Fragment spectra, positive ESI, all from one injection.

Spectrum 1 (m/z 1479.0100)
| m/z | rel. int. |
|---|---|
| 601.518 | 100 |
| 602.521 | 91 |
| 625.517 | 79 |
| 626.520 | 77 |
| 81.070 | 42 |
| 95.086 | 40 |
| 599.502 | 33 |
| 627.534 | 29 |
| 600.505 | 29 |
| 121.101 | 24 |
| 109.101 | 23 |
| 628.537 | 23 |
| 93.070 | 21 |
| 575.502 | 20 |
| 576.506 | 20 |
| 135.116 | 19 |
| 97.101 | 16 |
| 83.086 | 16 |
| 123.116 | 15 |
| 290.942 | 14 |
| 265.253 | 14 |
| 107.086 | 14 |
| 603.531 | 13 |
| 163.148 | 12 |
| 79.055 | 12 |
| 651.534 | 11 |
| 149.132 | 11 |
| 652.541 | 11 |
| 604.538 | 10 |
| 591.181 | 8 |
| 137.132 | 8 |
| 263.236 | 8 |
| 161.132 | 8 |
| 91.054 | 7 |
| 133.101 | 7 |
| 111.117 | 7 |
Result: Ion formula probably C81H148NaO17P2+. What was isolated is the M+1 isotope of that ion. It comes off at 16.3 min. Collision energy 25.

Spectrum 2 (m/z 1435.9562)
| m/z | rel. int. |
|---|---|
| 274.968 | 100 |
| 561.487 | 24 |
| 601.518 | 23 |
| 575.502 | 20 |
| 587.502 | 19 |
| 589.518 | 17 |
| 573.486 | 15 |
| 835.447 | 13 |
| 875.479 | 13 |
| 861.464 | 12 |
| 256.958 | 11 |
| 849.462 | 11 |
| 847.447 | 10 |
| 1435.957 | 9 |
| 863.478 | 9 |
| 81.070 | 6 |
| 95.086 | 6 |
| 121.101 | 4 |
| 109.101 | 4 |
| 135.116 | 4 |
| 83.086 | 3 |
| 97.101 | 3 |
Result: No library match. Formula: undetermined. Low-mass fragments fit 95.086 C7H11+, 81.070 C6H9+. It comes off at 16.2 min. Collision energy 25.

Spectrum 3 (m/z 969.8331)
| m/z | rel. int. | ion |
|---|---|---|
| 184.073 | 100 | C5H15NO4P+ |
| 86.097 | 4 |  |
Result: Ion formula probably C57H114N2O7P+. Another ion of the same compound would help confirm this. (p = 0.87). It comes off at 16.3 min. Collision energy 25.

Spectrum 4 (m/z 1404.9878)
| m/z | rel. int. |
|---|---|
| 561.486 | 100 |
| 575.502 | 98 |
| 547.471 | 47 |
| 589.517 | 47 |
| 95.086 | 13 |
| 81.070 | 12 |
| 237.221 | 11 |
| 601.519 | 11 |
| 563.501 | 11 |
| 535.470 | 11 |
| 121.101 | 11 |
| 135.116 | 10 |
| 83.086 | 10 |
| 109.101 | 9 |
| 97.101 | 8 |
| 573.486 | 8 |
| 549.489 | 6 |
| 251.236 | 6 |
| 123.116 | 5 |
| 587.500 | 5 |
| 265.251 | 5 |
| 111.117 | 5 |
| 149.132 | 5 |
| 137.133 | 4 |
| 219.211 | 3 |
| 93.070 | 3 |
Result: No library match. Formula: undetermined. Low-mass fragments fit 135.116 C10H15+, 123.116 C9H15+, 121.101 C9H13+, 109.101 C8H13+, 97.101 C7H13+, 95.086 C7H11+, 83.086 C6H11+, 81.070 C6H9+. It comes off at 16.2 min. Collision energy 25.

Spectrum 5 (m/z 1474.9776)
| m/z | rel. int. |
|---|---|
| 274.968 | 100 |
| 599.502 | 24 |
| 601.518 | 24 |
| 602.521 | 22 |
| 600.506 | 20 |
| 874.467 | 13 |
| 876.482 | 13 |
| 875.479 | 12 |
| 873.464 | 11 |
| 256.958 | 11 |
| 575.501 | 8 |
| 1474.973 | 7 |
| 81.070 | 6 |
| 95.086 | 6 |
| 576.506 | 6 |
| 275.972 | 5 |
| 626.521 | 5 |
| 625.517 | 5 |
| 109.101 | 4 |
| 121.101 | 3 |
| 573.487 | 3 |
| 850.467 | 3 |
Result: Composition C81H144NaO17P2+; not identified further. What was isolated is the M+1 isotope of that ion. It comes off at 16.2 min. Collision energy 25.

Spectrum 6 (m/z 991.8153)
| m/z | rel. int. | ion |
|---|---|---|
| 808.749 | 100 |  |
| 648.471 | 39 |  |
| 991.815 | 28 | C57H113N2NaO7P+ precursor |
| 86.097 | 12 | C5H12N+ |
| 707.544 | 11 | C39H77N2NaO5P+ |
| 932.742 | 10 | C54H104NNaO7P+ (C3H9N lost) |
| 524.479 | 9 |  |
| 146.981 | 4 | C2H5NaO4P+ |
Result: Tentatively CCCCCCCCCCCC=CC(OC(=O)CCCCCCCCCCCCCCCCC)C(COP(=O)([O-])OCC[N+](C)(C)C)NC(=O)CCCCCCCCCCCCCCCCC or a related isomer (C57H113N2O7P, [M+Na]+). (p = 0.51). It comes off at 16.3 min. Collision energy 25.

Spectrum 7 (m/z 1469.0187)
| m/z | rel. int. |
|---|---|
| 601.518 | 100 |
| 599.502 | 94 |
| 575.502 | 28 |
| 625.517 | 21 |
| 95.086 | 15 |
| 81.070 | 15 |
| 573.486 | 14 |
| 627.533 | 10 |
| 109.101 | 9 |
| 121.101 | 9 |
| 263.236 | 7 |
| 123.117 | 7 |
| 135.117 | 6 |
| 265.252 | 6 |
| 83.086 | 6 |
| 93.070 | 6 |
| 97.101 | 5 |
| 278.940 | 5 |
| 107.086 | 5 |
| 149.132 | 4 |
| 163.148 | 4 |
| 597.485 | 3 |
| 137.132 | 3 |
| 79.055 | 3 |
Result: Ion formula probably C81H148NO17P2+. Much of the strong signal is not assigned to this ion. It comes off at 16.2 min. Collision energy 25.

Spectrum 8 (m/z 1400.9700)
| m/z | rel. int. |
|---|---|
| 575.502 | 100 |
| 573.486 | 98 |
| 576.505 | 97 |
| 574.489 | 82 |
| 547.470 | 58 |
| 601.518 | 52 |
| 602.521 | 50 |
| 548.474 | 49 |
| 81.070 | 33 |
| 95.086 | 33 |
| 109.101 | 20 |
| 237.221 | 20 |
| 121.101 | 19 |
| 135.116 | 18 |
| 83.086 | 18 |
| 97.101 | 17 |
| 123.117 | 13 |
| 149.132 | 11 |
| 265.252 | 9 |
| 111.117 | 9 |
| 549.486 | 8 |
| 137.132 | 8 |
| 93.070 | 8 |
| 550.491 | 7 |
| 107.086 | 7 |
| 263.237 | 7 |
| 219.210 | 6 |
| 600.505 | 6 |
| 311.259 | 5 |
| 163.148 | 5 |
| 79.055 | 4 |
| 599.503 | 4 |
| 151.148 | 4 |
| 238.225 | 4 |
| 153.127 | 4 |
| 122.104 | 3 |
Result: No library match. Formula: undetermined. Low-mass fragments fit 149.132 C11H17+, 137.132 C10H17+, 135.116 C10H15+, 123.117 C9H15+, 121.101 C9H13+, 111.117 C8H15+, 109.101 C8H13+, 107.086 C8H11+, 97.101 C7H13+, 95.086 C7H11+, 93.070 C7H9+, 83.086 C6H11+, 81.070 C6H9+. It comes off at 16.2 min. Collision energy 25.

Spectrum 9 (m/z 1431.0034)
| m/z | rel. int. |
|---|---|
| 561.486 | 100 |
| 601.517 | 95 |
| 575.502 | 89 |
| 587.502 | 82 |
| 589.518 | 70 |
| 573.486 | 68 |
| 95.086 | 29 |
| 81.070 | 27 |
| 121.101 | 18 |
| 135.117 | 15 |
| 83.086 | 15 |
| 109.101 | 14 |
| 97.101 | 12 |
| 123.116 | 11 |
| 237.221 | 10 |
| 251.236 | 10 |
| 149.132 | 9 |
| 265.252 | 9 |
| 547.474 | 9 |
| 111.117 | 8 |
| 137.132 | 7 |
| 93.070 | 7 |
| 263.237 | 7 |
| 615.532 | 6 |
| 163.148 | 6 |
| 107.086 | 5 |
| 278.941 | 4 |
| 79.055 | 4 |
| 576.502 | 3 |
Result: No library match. Formula: undetermined. Low-mass fragments fit 163.148 C12H19+, 149.132 C11H17+, 137.132 C10H17+, 135.117 C10H15+, 123.116 C9H15+, 121.101 C9H13+, 111.117 C8H15+, 109.101 C8H13+, 107.086 C8H11+, 97.101 C7H13+, 95.086 C7H11+, 93.070 C7H9+, 83.086 C6H11+, 81.070 C6H9+. It comes off at 16.2 min. Collision energy 25.

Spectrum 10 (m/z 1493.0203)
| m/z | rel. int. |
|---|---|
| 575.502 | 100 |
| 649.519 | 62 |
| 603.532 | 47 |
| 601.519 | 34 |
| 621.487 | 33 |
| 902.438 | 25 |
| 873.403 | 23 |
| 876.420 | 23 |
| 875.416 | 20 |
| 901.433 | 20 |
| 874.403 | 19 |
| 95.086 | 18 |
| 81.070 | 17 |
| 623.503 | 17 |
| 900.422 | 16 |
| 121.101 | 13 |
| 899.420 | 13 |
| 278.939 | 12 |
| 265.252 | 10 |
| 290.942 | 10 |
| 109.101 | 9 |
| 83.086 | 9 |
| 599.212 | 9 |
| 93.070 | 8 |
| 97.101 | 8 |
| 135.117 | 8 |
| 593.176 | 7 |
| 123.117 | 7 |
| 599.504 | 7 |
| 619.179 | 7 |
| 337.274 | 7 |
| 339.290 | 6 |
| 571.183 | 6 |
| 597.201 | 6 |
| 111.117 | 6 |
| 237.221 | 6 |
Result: Ion formula probably C83H148NO17P2+. Another ion of the same compound would help confirm this. Much of the strong signal is not assigned to this ion. It comes off at 16.2 min. Collision energy 25.

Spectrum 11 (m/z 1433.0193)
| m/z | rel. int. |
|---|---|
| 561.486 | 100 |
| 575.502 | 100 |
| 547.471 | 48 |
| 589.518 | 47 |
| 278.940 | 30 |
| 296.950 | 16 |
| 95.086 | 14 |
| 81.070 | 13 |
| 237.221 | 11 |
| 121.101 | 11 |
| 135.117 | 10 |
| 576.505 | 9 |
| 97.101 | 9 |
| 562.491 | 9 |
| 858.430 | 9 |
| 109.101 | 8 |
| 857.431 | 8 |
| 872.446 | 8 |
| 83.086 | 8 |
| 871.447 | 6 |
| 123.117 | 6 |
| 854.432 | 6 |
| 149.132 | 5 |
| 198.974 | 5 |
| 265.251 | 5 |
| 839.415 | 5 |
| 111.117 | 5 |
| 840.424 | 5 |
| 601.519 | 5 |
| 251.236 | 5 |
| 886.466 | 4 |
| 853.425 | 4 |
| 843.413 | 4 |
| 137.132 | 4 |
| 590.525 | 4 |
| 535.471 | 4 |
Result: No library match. Formula: undetermined. Low-mass fragments fit 149.132 C11H17+, 135.117 C10H15+, 123.117 C9H15+, 121.101 C9H13+, 109.101 C8H13+, 97.101 C7H13+, 95.086 C7H11+, 83.086 C6H11+, 81.070 C6H9+. It comes off at 16.2 min. Collision energy 25.

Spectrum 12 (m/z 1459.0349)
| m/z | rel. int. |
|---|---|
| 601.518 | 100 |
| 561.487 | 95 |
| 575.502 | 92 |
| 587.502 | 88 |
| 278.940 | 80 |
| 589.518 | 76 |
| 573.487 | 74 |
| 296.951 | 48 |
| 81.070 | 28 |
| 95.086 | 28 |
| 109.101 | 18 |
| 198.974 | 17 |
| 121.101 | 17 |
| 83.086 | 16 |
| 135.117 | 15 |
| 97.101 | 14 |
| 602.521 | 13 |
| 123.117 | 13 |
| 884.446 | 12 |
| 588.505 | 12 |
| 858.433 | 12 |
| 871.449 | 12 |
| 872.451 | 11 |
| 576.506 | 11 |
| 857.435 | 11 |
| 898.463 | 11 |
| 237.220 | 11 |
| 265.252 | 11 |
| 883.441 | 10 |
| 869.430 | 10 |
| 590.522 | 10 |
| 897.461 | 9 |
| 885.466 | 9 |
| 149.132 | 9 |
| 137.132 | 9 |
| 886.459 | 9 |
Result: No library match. Formula: undetermined. Low-mass fragments fit 149.132 C11H17+, 137.132 C10H17+, 135.117 C10H15+, 123.117 C9H15+, 121.101 C9H13+, 109.101 C8H13+, 97.101 C7H13+, 95.086 C7H11+, 83.086 C6H11+, 81.070 C6H9+. It comes off at 16.2 min. Collision energy 25.

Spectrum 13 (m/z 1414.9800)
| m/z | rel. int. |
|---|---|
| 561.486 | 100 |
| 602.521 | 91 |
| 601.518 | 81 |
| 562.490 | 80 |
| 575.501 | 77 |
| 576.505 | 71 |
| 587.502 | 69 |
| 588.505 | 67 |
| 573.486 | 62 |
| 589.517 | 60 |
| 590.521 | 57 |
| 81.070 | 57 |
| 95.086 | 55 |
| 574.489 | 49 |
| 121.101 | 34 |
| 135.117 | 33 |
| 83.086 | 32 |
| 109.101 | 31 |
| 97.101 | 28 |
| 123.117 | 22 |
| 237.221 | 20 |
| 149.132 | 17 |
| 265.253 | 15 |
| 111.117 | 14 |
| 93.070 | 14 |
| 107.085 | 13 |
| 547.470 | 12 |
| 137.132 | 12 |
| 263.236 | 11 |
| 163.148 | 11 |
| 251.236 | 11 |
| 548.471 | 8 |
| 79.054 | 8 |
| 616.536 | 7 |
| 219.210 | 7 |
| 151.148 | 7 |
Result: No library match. Formula: undetermined. Low-mass fragments fit 151.148 C11H19+, 149.132 C11H17+, 137.132 C10H17+, 135.117 C10H15+, 123.117 C9H15+, 121.101 C9H13+, 111.117 C8H15+, 109.101 C8H13+, 107.085 C8H11+, 97.101 C7H13+, 95.086 C7H11+, 93.070 C7H9+, 83.086 C6H11+, 81.070 C6H9+, 79.054 C6H7+. It comes off at 16.2 min. Collision energy 25.

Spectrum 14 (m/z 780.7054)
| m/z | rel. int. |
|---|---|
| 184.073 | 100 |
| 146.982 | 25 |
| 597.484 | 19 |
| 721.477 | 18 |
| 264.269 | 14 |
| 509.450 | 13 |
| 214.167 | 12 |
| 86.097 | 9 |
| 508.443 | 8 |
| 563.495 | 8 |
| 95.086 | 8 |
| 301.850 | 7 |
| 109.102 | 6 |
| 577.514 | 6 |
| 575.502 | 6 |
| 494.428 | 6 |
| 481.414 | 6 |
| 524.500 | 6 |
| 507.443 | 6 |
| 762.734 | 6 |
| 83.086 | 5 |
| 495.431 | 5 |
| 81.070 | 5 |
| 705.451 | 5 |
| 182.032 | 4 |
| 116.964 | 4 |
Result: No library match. Formula: undetermined. Low-mass fragments fit 109.102 C8H13+, 95.086 C7H11+, 86.097 C5H12N+. It comes off at 16.2 min. Collision energy 25.

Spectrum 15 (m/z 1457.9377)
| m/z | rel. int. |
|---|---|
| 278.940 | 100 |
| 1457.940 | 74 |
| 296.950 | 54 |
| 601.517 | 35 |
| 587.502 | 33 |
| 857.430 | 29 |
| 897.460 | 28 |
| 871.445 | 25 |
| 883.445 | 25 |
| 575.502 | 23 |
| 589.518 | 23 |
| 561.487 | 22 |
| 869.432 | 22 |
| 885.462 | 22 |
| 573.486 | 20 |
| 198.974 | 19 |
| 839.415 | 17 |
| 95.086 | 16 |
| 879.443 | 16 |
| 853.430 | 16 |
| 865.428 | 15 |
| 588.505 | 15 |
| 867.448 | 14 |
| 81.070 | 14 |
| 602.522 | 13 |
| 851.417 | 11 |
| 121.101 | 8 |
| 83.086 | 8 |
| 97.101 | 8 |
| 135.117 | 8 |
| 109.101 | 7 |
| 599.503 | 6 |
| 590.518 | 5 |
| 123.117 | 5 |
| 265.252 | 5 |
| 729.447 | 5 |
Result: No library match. Formula: undetermined. Low-mass fragments fit 135.117 C10H15+, 123.117 C9H15+, 121.101 C9H13+, 109.101 C8H13+, 97.101 C7H13+, 95.086 C7H11+, 83.086 C6H11+, 81.070 C6H9+. It comes off at 16.3 min. Collision energy 25.

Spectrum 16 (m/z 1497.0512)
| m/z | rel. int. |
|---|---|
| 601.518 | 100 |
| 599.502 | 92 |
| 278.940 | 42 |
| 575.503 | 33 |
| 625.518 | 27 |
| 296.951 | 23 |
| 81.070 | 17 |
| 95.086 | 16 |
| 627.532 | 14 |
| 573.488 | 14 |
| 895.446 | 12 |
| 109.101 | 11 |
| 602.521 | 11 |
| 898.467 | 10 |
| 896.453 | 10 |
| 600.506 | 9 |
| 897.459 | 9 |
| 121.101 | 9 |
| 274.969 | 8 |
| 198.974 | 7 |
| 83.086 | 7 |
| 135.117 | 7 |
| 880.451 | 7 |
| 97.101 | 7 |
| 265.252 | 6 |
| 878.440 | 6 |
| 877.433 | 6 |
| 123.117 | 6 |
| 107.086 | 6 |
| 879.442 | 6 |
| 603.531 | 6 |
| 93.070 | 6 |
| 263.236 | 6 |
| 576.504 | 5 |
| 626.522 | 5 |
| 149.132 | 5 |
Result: Ion formula probably C83H152NO17P2+. Much of the strong signal is not assigned to this ion. It comes off at 16.2 min. Collision energy 25.

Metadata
Species: Homo sapiens
Mass spectrometer: ABI Sciex 6600 TripleTOF
Run details: material: Cultured cells; strain: PLC/PRF/5 (PLC) hepatocellular carcinoma cell line; genotype: wild type; chromatography: HILIC; ACQUITY UPLC BEH Amide (100 x 2.1mm,1.7um)
Data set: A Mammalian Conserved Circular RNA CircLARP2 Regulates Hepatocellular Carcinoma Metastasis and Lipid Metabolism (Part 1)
